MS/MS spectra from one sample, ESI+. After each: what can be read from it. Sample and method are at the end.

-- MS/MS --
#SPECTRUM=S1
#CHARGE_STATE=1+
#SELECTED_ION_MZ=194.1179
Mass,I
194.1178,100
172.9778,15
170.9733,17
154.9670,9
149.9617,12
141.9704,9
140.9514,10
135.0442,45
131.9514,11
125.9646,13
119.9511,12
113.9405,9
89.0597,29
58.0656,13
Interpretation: Tentative composition C11H16NO2+. A better scan would help confirm this. Retention 2.1 min.

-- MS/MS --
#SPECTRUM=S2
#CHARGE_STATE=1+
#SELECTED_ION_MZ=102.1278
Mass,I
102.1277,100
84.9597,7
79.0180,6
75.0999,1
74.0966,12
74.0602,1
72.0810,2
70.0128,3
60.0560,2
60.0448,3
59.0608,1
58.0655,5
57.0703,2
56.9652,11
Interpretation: C6H16N+; most likely C6H15N as [M+H]+. No structure assigned. Retention 2.1 min.

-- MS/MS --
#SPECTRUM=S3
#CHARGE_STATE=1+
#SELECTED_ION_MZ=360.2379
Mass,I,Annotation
360.2378,48,precursor
348.6562,7,
276.3318,7,
216.1230,15,C10H18NO4+
176.0433,7,
163.9880,8,
163.0751,19,C10H11O2+
123.1169,14,C9H15+
118.0080,7,
116.1070,100,C6H14NO+
84.0809,10,C5H10N+
81.0699,11,C6H9+
61.8968,5,
55.0108,6,
Interpretation: C18H34NO6+; most likely C18H33NO6 as [M+H]+. No structure assigned. A better scan would help confirm this. Confidence 0.87. Retention 2.1 min.

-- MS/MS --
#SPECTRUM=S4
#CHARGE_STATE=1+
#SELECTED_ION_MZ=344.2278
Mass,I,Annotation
327.2006,20,C14H31O8+
214.1190,11,
201.1238,7,
169.0971,7,
153.0096,5,
150.9184,5,
133.0860,33,C6H13O3+
116.0708,26,
111.8869,5,
91.8901,9,
89.0597,46,C4H9O2+
86.0963,16,
72.0810,100,
70.0654,13,
Interpretation: Tentative composition C14H34NO8+. Confidence 0.57. Retention 2.2 min.

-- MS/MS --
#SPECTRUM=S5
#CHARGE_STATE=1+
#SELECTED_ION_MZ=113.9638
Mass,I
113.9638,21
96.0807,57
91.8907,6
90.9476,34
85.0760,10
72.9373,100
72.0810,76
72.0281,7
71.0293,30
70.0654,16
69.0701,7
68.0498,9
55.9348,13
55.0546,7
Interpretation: Probably not a sample metabolite as such: iron adduct ion, FeC2H4NO+. A better scan would help confirm this. Confidence 0.95. Retention 2.2 min.

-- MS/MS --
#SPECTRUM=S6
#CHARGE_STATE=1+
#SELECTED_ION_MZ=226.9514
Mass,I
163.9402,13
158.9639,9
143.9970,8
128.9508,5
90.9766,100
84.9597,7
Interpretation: Likely inorganic or metal-containing ion. Confidence 0.80. Retention 2.2 min.

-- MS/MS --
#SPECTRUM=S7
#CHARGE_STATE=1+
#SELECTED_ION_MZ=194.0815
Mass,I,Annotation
172.9776,10,
170.9725,10,
149.9615,10,
141.9704,11,
135.0442,37,C8H7O2+
131.9511,18,
130.0168,12,
125.9645,10,
123.0918,8,
113.9404,14,
91.0541,100,C7H7+ benzyl/tropylium
89.0597,9,C4H9O2+
76.0395,78,C2H6NO2+
58.0656,15,C3H8N+
Interpretation: [M+H]+ of C10H11NO3, probably Phenylacetylglycine, O=C(O)CNC(=O)Cc1ccccc1. Confidence 0.70. Retention 2.2 min.
Candidates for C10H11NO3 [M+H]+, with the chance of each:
Phenylacetylglycine, O=C(O)CNC(=O)Cc1ccccc1: 70%
none of these: 30%

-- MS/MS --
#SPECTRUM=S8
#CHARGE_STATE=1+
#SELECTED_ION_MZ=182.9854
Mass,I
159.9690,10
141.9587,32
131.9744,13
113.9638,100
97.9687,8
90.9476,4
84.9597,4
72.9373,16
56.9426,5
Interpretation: Likely inorganic or metal-containing ion. Confidence 0.80. Retention 2.2 min.

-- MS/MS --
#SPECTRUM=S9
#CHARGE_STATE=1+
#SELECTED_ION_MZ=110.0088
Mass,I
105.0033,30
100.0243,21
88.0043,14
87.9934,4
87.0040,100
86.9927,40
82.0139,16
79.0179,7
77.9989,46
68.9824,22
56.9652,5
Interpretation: Probably not a sample metabolite as such: magnesium adduct ion, MgC3H4NO2+. Confidence 0.96. Retention 2.2 min.

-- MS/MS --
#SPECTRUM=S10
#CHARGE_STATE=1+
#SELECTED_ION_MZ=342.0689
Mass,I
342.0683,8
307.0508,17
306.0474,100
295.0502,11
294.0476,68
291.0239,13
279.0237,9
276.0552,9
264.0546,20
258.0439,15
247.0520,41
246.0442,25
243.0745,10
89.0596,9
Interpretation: Losses from the precursor: 2 H2O to 306.0474. By mass alone: 89.0596 C4H9O2+. Retention 2.3 min.

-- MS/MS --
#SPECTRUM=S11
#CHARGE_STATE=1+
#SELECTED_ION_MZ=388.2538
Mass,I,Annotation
371.2266,15,C16H35O9+
248.8841,8,
200.8804,8,
177.1123,18,C8H17O4+ (piece *CCOCCOCCOCCO)
134.0893,9,
133.0861,58,C6H13O3+ (piece *CCOCCOCCO)
131.9451,8,
117.9308,8,
113.0058,7,
91.8909,18,
89.0596,100,C4H9O2+ (piece *CCOCCO)
86.0964,10,
77.0698,6,
54.0228,6,
Interpretation: [M+NH4]+ of C16H34O9, probably Octaethylene glycol, OCCOCCOCCOCCOCCOCCOCCOCCO. Likely class: Organooxygen compounds. Confidence 0.88. Retention 2.3 min.
Candidates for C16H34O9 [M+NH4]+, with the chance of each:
Octaethylene glycol, OCCOCCOCCOCCOCCOCCOCCOCCO: 88%
none of these: 12%

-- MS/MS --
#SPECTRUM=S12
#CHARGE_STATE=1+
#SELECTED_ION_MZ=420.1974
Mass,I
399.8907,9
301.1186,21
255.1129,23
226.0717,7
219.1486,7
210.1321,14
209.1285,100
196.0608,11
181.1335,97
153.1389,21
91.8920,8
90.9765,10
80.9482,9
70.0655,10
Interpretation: By mass alone: 153.1389 C9H17N2+, 70.0655 C4H8N+. Tentative formulas, best first: C17H30N3O9+, score 0.24. Retention 2.3 min.

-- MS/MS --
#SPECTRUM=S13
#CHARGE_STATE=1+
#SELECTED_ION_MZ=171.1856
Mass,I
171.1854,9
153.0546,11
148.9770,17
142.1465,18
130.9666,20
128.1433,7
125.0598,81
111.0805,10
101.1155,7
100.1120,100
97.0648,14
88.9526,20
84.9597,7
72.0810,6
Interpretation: C10H23N2+; most likely C10H22N2 as [M+H]+. No structure assigned. Some main peaks are unassigned, so the spectrum may be mixed. Retention 2.4 min.

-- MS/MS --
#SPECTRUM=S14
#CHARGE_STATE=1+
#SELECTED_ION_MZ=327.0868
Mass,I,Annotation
327.0864,14,precursor
316.3484,6,
270.0815,6,
228.1227,20,
208.0286,100,C7H6N5OS+
184.1953,6,
183.0529,11,
182.0497,96,C6H8N5S+
171.0077,6,
129.0437,6,
116.0709,7,C5H10NO2+
91.8911,8,
84.0806,6,C5H10N+
57.0419,5,
Interpretation: [M+H]+ of C11H14N6O4S; best candidate, uncertain: CSc1nc(NC(=O)NC(C(=O)O)C(C)O)c2[nH]cnc2n1. Confidence 0.53. Retention 2.4 min.
Candidates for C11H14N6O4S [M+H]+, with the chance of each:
CSc1nc(NC(=O)NC(C(=O)O)C(C)O)c2[nH]cnc2n1: 53%
none of these: 47%

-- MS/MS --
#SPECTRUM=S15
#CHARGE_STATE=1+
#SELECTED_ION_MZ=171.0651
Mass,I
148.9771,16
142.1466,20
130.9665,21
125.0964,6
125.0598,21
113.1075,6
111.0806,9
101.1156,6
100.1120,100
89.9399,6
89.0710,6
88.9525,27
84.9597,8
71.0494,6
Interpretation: Composition C8H11O4+; not identified further. A better scan would help confirm this. Some main peaks are unassigned, so the spectrum may be mixed. Retention 2.4 min.

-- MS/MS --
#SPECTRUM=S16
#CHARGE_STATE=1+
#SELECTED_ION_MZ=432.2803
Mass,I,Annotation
415.2542,9,C18H39O10+
177.1123,16,C8H17O4+ (piece *CCOCCOCCOCCO)
133.0861,57,C6H13O3+ (piece *CCOCCOCCO)
89.0597,100,C4H9O2+ (piece *CCOCCO)
87.0440,6,C4H7O2+
Interpretation: [M+NH4]+ of C18H38O10, probably Nonaethylene glycol, OCCOCCOCCOCCOCCOCCOCCOCCOCCO. Likely class: Organooxygen compounds. Confidence 0.87. Retention 2.5 min.
Candidates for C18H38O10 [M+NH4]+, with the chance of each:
Nonaethylene glycol, OCCOCCOCCOCCOCCOCCOCCOCCOCCO: 87%
none of these: 13%

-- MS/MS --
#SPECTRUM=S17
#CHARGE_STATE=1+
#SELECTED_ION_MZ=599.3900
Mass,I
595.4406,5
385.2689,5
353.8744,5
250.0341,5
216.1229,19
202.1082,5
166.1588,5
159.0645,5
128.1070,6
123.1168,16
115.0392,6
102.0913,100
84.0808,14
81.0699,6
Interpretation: By mass alone: 128.1070 C7H14NO+, 123.1168 C9H15+, 115.0392 C5H7O3+, 102.0913 C5H12NO+, 84.0808 C5H10N+, 81.0699 C6H9+. Tentative formulas, best first: C31H55N2O9+, score 0.38. Retention 2.5 min.

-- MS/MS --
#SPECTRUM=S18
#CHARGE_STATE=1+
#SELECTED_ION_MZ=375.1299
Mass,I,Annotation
375.1296,57,precursor
357.1190,26,C17H17N4O5+
339.1085,10,C17H15N4O4+
285.0979,21,C14H13N4O3+
244.0913,9,
243.0874,100,C12H11N4O2+
200.0821,5,C11H10N3O+
172.0870,8,C10H10N3+
115.0390,16,C5H7O3+
97.0284,39,C5H5O2+
85.0284,19,C4H5O2+
73.0286,23,C3H5O2+
69.0338,12,C4H5O+
57.0339,10,C3H5O+
Interpretation: C17H19N4O6+; most likely C17H18N4O6 as [M+H]+. No structure assigned. Confidence 0.99. Retention 2.5 min.
Candidates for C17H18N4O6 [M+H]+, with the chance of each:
Vitamin B2 aldehyde, Cc1cc2nc3c(=O)[nH]c(=O)nc-3n(CC(O)C(O)C(O)C=O)c2cc1C: 30%
Cc1cc2nc3c(=O)[nH]c(=O)nc-3n(CC3OC(O)C(O)C3O)c2cc1C: 14%
none of these: 56%

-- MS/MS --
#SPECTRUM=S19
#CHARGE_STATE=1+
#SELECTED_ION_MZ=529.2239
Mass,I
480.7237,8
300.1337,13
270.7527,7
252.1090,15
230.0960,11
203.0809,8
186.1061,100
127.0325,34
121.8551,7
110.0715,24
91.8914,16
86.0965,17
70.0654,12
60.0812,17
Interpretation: By mass alone: 110.0715 C5H8N3+, 86.0965 C5H12N+, 70.0654 C4H8N+, 60.0812 C3H10N+. Retention 2.5 min.

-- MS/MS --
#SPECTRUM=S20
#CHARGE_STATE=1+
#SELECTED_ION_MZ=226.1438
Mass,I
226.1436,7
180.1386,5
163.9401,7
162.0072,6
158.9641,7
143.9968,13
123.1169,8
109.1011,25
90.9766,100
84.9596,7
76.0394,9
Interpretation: Tentative composition C12H20NO3+. Some main peaks are unassigned, so the spectrum may be mixed. Retention 2.5 min.

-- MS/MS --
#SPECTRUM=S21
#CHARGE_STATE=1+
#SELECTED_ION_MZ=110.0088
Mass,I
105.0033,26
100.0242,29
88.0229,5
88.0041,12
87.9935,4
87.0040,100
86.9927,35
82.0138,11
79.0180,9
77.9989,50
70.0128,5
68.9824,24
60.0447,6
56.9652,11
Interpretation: Probably not a sample metabolite as such: magnesium adduct ion, MgC3H4NO2+. Confidence 0.96. Retention 2.6 min.

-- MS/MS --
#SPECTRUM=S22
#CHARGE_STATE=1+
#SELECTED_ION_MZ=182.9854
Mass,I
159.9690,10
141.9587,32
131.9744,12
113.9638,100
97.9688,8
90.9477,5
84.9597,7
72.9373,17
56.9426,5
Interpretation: Likely inorganic or metal-containing ion. Confidence 0.80. Retention 2.6 min.

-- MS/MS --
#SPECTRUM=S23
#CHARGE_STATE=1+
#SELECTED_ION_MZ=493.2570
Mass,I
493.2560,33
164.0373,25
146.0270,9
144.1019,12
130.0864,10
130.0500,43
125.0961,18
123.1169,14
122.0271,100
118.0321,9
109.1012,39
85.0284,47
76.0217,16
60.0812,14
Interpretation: Tentative formulas, best first: C22H41N2O8S+, score 0.56. If C22H41N2O8S+: assigned ions: 164.0373 C5H10NO3S+, 146.0270 C5H8NO2S+, 144.1019 C7H14NO2+, 130.0864 C6H12NO2+, 130.0500 C5H8NO3+, 125.0961 C8H13O+, 123.1169 C9H15+, 122.0271 C3H8NO2S+, 118.0321 C4H8NOS+, 109.1012 C8H13+, 85.0284 C4H5O2+, 76.0217 C2H6NS+, 60.0812 C3H10N+. Retention 2.6 min.

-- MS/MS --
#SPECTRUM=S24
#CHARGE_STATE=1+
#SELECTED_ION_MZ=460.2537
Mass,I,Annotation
460.2536,13,precursor
290.7701,4,
272.1487,6,C13H22NO5+
247.1367,11,
246.1333,100,C11H20NO5+
216.1224,5,C10H18NO4+
189.0757,21,C8H13O5+
123.1168,27,C9H15+
115.0390,5,C5H7O3+
102.0914,7,C5H12NO+
101.0233,5,C4H5O3+
99.0440,8,C5H7O2+
84.0809,8,C5H10N+
81.0699,8,C6H9+
Interpretation: Tentative composition C22H38NO9+. A better scan would help confirm this. Confidence 0.73. Retention 2.6 min.

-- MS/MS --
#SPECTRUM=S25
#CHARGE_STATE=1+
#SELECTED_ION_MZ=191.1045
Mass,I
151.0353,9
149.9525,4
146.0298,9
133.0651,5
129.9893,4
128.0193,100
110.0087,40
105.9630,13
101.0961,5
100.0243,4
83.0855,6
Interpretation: By mass alone: 101.0961 C6H13O+, 83.0855 C6H11+. Retention 2.7 min.

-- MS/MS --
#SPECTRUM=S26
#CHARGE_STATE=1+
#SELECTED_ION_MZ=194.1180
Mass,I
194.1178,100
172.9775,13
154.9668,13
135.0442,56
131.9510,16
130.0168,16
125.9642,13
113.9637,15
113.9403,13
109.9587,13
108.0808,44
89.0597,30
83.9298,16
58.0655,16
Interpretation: Tentative composition C11H16NO2+. A better scan would help confirm this. Retention 2.7 min.

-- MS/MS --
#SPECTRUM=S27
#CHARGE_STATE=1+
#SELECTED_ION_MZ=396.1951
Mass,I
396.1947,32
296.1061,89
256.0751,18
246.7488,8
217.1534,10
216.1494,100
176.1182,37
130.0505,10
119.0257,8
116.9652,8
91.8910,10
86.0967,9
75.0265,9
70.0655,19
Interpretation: By mass alone: 130.0505 C5H8NO3+, 86.0967 C5H12N+, 70.0655 C4H8N+. Tentative formulas, best first: C19H30N3O4S+, score 0.40. Retention 2.7 min.

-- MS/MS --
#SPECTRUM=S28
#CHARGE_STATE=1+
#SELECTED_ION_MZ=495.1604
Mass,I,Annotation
302.1024,40,C16H16NO5+
301.1180,79,C16H17N2O4+
284.1105,24,
284.0916,19,C16H14NO4+
283.1075,100,C16H15N2O3+
256.0964,48,C15H14NO3+
255.1125,38,C15H15N2O2+
242.1005,11,
241.0968,28,C14H13N2O2+
229.0981,10,C13H13N2O2+
164.0704,14,C9H10NO2+
130.0502,14,C5H8NO3+
91.8909,10,
83.9828,9,
Interpretation: Tentative composition C22H27N2O11+. Confidence 0.79. Retention 2.7 min.

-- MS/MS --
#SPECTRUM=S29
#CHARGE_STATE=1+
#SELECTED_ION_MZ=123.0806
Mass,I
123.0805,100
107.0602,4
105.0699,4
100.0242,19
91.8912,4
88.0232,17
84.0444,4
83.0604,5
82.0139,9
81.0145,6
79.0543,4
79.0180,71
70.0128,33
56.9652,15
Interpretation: C8H11O+; most likely C8H10O as [M+H]+. No structure assigned. Retention 2.7 min.

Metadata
Sample origin: Mus sp.
MS platform: Q Exactive
Sample metadata: material: large intestine lumen contents
Dataset: Mice GI lumen contents
